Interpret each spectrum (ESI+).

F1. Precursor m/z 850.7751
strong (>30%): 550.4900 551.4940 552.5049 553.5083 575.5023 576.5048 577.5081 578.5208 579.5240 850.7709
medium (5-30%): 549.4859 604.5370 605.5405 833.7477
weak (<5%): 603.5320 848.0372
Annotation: Ion formula C53H102NO6+; adduct and structure open. Class: Glycerolipids. The selected precursor is its M+2 isotope peak. It comes off at 10.4 min.

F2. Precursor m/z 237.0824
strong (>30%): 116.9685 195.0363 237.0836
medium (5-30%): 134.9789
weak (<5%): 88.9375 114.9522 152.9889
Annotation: Probably not a sample metabolite as such: calcium adduct ion, CaC8H21O3S+. It comes off at 11.4 min.

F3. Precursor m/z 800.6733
strong (>30%): 577.5164 800.6676
medium (5-30%): 501.3898 527.4062
weak (<5%): 161.1322 184.0735 491.4027 493.4219 520.5108 573.4869 601.5159
Annotation: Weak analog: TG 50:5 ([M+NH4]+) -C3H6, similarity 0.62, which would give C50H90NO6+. Fragments with one fitting formula: 161.1322 C12H17+. It comes off at 9.7 min.

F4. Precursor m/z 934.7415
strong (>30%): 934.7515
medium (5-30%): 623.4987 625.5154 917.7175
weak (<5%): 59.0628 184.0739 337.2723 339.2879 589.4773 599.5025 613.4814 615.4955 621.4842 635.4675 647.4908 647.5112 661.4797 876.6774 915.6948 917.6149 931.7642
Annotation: Ion formula probably C59H100NO7+. It comes off at 9.6 min.

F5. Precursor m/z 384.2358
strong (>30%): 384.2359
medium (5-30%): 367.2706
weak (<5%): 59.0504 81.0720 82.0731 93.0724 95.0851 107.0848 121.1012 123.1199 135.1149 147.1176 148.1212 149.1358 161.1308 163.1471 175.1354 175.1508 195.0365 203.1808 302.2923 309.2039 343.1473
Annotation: Ion formula probably C18H35NNaO6+. Another ion of the same compound would help confirm this. It comes off at 11.1 min.

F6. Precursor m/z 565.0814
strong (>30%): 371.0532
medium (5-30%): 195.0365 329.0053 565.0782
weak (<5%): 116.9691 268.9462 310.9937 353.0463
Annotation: Candidate ion formulas, none certain: C16H27N2O16P2+ (91% of fragment height). It comes off at 9.7 min.

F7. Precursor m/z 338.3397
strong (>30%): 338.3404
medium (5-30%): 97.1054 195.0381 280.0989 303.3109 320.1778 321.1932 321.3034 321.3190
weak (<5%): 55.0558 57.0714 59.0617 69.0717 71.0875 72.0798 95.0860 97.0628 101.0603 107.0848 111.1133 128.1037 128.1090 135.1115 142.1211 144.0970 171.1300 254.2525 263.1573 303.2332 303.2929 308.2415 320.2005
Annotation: Ion formula probably C22H44NO+. It comes off at 9.6 min.

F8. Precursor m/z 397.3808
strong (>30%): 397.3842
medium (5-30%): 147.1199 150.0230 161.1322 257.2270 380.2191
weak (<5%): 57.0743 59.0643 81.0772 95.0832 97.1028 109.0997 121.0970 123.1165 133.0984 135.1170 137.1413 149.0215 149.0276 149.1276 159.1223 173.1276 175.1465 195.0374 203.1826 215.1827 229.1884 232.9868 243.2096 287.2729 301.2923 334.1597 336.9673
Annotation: Ion formula probably C29H49+. It comes off at 11.3 min.

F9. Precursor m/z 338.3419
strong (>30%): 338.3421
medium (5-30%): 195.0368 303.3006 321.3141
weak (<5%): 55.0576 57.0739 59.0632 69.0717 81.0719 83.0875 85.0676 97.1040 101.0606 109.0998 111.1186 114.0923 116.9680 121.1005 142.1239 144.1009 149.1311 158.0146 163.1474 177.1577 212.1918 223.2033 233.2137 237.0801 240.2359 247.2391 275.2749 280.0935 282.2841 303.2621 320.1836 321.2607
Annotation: Ion formula probably C22H44NO+. This scan alone may not settle the call. It comes off at 11.2 min.

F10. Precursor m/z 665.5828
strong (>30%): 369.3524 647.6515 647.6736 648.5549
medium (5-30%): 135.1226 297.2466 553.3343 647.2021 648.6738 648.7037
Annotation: A weak lead: CE 18:2;O, C45H76O3, [M+H]+. It comes off at 9.7 min.

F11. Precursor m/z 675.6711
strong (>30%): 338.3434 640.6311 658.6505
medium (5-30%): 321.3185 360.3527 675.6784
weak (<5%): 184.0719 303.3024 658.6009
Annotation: Candidate ion formulas, none certain: C44H87N2O2+ (82% of fragment height). Precursor loses NH3 to 658.6505. It comes off at 9.9 min.

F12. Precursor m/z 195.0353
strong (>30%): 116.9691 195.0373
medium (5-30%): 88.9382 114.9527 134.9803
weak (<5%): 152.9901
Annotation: Reads as inorganic or metal-containing ion. It comes off at 9.6 min.

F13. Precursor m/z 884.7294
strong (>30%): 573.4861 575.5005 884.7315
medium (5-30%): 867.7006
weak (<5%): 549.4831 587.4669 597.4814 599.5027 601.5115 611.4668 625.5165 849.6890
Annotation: Ion formula probably C55H98NO7+. It comes off at 9.6 min.
Annotated peaks: 573.4861 C37H65O4+; 575.5005 C37H67O4+; 625.5165 C41H69O4+; 884.7315 precursor

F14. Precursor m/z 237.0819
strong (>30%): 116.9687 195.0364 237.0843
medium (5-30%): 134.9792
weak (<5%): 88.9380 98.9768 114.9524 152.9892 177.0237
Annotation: Probably not a sample metabolite as such: calcium adduct ion, CaC8H21O3S+. It comes off at 9.6 min.

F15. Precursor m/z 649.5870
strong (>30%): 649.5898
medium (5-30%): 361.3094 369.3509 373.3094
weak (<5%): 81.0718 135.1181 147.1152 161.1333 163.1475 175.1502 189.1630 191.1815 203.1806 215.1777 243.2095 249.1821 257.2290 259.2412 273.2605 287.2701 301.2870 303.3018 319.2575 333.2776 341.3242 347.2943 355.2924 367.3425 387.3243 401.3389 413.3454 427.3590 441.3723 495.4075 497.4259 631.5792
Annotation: A weak lead: CE 18:2, C45H76O2, [M+H]+. It comes off at 10.8 min.
Annotated peaks: 189.1630 C14H21+; 203.1806 C15H23+; 243.2095 C18H27+; 259.2412 C19H31+; 333.2776 C22H37O2+; 347.2943 C23H39O2+; 361.3094 C24H41O2+; 369.3509 C27H45+; 373.3094 C25H41O2+; 387.3243 C26H43O2+; 401.3389 C27H45O2+; 441.3723 C30H49O2+; 649.5898 precursor

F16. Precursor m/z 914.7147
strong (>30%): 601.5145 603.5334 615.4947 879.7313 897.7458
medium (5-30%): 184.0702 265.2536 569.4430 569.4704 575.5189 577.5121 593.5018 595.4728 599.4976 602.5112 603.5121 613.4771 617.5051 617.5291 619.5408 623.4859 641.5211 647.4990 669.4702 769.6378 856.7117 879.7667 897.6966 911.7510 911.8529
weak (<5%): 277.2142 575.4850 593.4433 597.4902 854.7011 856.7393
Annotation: Ion formula C57H97NNaO6+; adduct and structure open. Another ion of the same compound would help confirm this. It comes off at 9.7 min.
Annotated peaks: 265.2536 C18H33O+; 575.4850 C40H63O2+; 599.4976 C37H68NaO4+; 601.5145 C37H70NaO4+; 613.4771 C37H66NaO5+; 617.5051 C38H67NO5+•; 623.4859 C38H66NNaO4+•; 854.7011 C55H93NNaO4+; 897.6966 C57H94NaO6+

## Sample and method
Method: positive mode
Run type: pooled QC
Dataset: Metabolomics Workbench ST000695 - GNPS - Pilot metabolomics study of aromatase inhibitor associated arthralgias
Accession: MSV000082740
